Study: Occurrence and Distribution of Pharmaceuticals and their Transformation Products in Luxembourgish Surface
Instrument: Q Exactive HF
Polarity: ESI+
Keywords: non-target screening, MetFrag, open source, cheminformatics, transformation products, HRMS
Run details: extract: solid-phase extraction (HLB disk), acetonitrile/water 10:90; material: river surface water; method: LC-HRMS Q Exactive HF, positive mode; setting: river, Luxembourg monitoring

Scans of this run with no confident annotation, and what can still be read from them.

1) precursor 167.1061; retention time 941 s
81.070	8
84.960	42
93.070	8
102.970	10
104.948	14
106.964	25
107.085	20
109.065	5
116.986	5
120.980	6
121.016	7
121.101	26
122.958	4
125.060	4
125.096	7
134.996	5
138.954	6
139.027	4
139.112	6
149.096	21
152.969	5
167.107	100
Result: Ion formula C10H15O2+; adduct and structure open. A better scan would help confirm this.

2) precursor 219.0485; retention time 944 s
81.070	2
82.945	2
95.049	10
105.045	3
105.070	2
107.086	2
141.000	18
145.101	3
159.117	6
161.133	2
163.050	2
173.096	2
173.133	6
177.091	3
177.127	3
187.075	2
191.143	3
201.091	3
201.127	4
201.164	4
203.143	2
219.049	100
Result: Likely Diphenylsulfone, O=S(=O)(c1ccccc1)c1ccccc1 (C12H10O2S, [M+H]+).

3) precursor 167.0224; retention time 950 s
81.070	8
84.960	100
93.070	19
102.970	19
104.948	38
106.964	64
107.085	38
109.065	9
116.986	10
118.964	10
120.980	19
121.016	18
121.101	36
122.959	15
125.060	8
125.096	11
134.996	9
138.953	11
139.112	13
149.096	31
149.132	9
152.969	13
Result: Likely inorganic or metal-containing ion. (p = 0.80)

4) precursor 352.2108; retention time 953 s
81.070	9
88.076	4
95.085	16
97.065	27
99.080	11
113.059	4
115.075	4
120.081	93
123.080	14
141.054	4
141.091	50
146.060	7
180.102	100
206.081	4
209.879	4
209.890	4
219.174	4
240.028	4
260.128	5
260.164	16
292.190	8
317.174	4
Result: By mass alone: 120.081 C8H10N+, 95.085 C7H11+, 81.070 C6H9+. Commonly read as 120.081 (phenylalanine immonium), though other structures fit. Tentative formulas, best first: C19H30NO5+ 0.40.

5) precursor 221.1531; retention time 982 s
90.977	12
95.086	6	C7H11+
111.080	27	C7H11O+
119.085	11	C9H11+
121.101	8	C9H13+
123.080	6	C8H11O+
133.101	14	C10H13+
147.117	8	C11H15+
159.117	7	C12H15+
161.096	14	C11H13O+
161.132	20	C12H17+
163.112	8	C11H15O+
165.091	7	C10H13O2+
175.112	16	C12H15O+
175.148	22	C13H19+
179.085	37
179.106	13	C11H15O2+
179.143	8	C12H19O+
191.143	13	C13H19O+
203.107	12
203.143	31	C14H19O+
221.153	100	C14H21O2+ (precursor)
Result: Ion formula C14H21O2+; adduct and structure open. (p = 1.00)

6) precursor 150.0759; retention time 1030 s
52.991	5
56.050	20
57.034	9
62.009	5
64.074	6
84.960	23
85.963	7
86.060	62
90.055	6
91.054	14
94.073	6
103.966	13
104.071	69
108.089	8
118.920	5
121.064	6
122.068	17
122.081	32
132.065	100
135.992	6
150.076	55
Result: Mass differences fit H2O to 132.065, CO to 122.081, CH2O2 to 104.071, CH2O2 + H2O to 86.060. Tentative formulas, best first: C5H12NO4+ 0.96. If right, neutral C5H11NO4, [M+H]+. If C5H12NO4+: fragment formulas: 132.065 C5H10NO3+, 122.081 C4H12NO3+, 104.071 C4H10NO2+, 90.055 C3H8NO2+, 86.060 C4H8NO+, 57.034 C3H5O+, 56.050 C3H6N+.

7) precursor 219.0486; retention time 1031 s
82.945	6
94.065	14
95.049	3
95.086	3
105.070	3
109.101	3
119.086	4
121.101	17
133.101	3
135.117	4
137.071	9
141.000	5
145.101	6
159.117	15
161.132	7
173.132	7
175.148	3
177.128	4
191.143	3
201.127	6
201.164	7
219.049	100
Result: Mass differences fit C6H6 to 141.000. By mass alone: 105.070 C8H9+.

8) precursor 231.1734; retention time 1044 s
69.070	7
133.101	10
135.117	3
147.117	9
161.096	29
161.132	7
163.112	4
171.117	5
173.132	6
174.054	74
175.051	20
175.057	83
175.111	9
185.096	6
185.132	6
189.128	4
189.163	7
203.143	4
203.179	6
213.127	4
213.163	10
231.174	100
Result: Ion formula C16H23O+; adduct and structure open. A better scan would help confirm this.

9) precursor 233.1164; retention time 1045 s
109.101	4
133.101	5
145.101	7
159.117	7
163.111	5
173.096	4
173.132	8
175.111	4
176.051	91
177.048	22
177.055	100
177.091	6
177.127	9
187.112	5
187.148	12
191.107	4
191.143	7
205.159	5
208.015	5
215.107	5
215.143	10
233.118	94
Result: Ion formula C14H17O3+; adduct and structure open.

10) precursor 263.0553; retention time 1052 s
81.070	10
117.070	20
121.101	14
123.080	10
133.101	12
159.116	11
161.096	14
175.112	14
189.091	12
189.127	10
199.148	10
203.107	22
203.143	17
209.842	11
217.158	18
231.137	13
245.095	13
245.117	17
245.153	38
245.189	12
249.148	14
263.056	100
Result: No confident match or formula.

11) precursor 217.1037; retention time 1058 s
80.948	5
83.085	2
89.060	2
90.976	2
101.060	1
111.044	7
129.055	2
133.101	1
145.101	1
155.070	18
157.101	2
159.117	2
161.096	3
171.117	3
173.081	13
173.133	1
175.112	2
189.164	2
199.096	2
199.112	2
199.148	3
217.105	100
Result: By mass alone: 159.117 C12H15+, 157.101 C12H13+, 145.101 C11H13+, 133.101 C10H13+, 89.060 C4H9O2+.

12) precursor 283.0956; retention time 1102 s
89.060	8
93.070	4	C7H9+
109.101	6
121.065	4	C8H9O+
121.101	5
133.086	4
145.101	4
149.096	18
167.086	25	C13H11+
195.080	36	C14H11O+
199.112	4
213.092	4	C14H13O2+
222.078	4
223.075	100	C15H11O2+
223.149	7
233.060	14	C16H9O2+
237.163	7
251.070	23	C16H11O3+
255.138	4
265.158	10
265.194	5
283.094	4	C17H15O4+ (precursor)
Result: Ion formula probably C17H15O4+. (p = 0.65)

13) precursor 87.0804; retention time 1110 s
51.993	10
55.054	100	C4H7+
69.070	77	C5H9+
87.080	90	C5H11O+ (precursor)
Result: C5H11O+; most likely C5H10O as [M+H]+. No structure assigned. (p = 0.85).
Ranked candidates for C5H10O [M+H]+: Pentanal, CCCCC=O, p=0.30 | 3-Pentanone, CCC(=O)CC, p=0.09 | Isovaleraldehyde, CC(C)CC=O, p=0.08 | something else, p=0.53

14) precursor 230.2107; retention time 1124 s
59.905	1
72.044	3
76.076	2
100.076	100	C5H10NO+
118.086	9	C5H12NO2+
152.024	1
174.054	21
209.095	2
209.105	3
Result: C13H28NO2+; most likely C13H27NO2 as [M+H]+. No structure assigned. Class: Carboxylic acids and derivatives. (p = 0.90)

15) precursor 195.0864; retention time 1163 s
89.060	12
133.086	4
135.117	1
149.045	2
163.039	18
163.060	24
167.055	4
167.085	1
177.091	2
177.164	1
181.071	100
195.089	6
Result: Mass differences fit CH4O to 163.060. By mass alone: 89.060 C4H9O2+. Tentative formulas, best first: C8H11N4O2+ 0.23.

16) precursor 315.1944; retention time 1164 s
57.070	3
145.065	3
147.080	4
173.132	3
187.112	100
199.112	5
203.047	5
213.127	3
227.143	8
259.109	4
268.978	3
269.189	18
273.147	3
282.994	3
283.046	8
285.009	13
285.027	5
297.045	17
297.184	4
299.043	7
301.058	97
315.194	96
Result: Ion formula C20H27O3+; adduct and structure open. A better scan would help confirm this.

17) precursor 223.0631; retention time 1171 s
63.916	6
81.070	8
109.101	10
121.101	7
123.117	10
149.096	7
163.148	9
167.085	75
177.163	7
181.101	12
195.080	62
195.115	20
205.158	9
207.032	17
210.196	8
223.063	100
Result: By mass alone: 81.070 C6H9+.

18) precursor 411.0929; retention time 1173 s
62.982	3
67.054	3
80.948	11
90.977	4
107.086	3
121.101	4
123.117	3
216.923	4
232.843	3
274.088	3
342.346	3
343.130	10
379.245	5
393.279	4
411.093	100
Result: By mass alone: 123.117 C9H15+, 121.101 C9H13+, 107.086 C8H11+, 67.054 C5H7+.

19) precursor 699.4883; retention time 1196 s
86.096	9	C5H12N+
100.112	11	C6H14N+
122.081	2
168.138	2
186.149	7	C10H20NO2+
196.133	87	C11H18NO2+
200.164	11	C11H22NO2+
210.149	100	C12H20NO2+
214.143	53	C11H20NO3+
228.159	48	C12H22NO3+
311.126	5
314.195	14	C16H28NO5+
328.211	10	C17H30NO5+
414.247	4
427.279	5
428.264	2
441.295	8
455.310	3
527.331	6	C27H47N2O8+
541.348	9
555.363	2
654.432	2
Result: Ion formula probably C36H67N4O9+. (p = 0.57)

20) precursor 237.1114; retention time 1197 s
50.019	3
57.070	11	C4H9+
63.048	2
95.085	4
103.976	2
109.101	4
133.064	3
135.117	3
137.060	3
159.080	16	C11H11O+
173.096	4	C12H13O+
177.091	79	C11H13O2+
181.100	3
191.107	5	C12H15O2+
195.102	100	C11H15O3+
197.859	2
201.091	3
209.131	3
219.101	5	C13H15O3+
219.210	3
223.063	17
237.111	34	C13H17O4+ (precursor)
Result: C13H17O4+; most likely C13H16O4 as [M+H]+. No structure assigned. (p = 0.80)

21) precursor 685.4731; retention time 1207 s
86.096	4	C5H12N+
100.112	13	C6H14N+
182.154	1
186.149	5	C10H20NO2+
196.133	44	C11H18NO2+
200.164	12	C11H22NO2+
207.904	1
210.149	100	C12H20NO2+
214.144	26	C11H20NO3+
228.159	52	C12H22NO3+
314.195	9	C16H28NO5+
328.211	13	C17H30NO5+
414.247	3
428.263	3
441.295	9
455.311	3
541.348	11
555.363	4
Result: C35H65N4O9+; most likely C35H61N3O9 as [M+NH4]+. No structure assigned. Class: Peptidomimetics. (p = 0.99).
Ranked candidates for C35H61N3O9 [M+NH4]+: Enniatin A1, CCC(C)C1C(=O)OC(C(C)C)C(=O)N(C)C(C(C)CC)C(=O)OC(C(C)C)C(=O)N(C)C(C(C)C)C(=O)OC(C(C)C)C(=O)N1C, p=0.10 | CCC(C)C1C(=O)OC(C(C)C)C(=O)N(C)C(CC(C)C)C(=O)OC(C(C)C)C(=O)N(C)C(C(C)C)C(=O)OC(C(C)C)C(=O)N1C, p=0.03 | something else, p=0.87

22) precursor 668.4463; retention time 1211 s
86.096	12	C5H12N+
100.112	30	C6H14N+
168.138	1
182.154	2
186.149	10	C10H20NO2+
196.133	45	C11H18NO2+
200.164	23	C11H22NO2+
208.825	1
210.149	100	C12H20NO2+
214.144	26	C11H20NO3+
228.159	52	C12H22NO3+
240.027	1
311.126	5
312.129	4
314.196	16	C16H28NO5+
328.211	19	C17H30NO5+
414.248	3
428.264	3
441.295	6	C23H41N2O6+
455.310	2
541.348	2
Result: [M+H]+ of C35H61N3O9; a weak lead is CCC(C)C1C(=O)OC(C(C)C)C(=O)N(C)C(CC(C)C)C(=O)OC(C(C)C)C(=O)N(C)C(C(C)C)C(=O)OC(C(C)C)C(=O)N1C or something close to it. Class: Peptidomimetics. (p = 0.53).
Ranked candidates for C35H61N3O9 [M+H]+: Enniatin A1, CCC(C)C1C(=O)OC(C(C)C)C(=O)N(C)C(C(C)CC)C(=O)OC(C(C)C)C(=O)N(C)C(C(C)C)C(=O)OC(C(C)C)C(=O)N1C, p=0.30 | CCC(C)C1C(=O)OC(C(C)C)C(=O)N(C)C(CC(C)C)C(=O)OC(C(C)C)C(=O)N(C)C(C(C)C)C(=O)OC(C(C)C)C(=O)N1C, p=0.07 | Enniatin E, CCC(C)C1C(=O)OC(C(C)C)C(=O)N(C)C(C(C)C)C(=O)OC(C(C)C)C(=O)N(C)C(CC(C)C)C(=O)OC(C(C)C)C(=O)N1C, p=0.04 | CCC(C)C1C(=O)OC(C(C)C)C(=O)N(C)C(C(C)C)C(=O)OC(C(C)C)C(=O)N(C)C(C(C)C)C(=O)OC(CC(C)C)C(=O)N1C, p=0.03 | something else, p=0.56
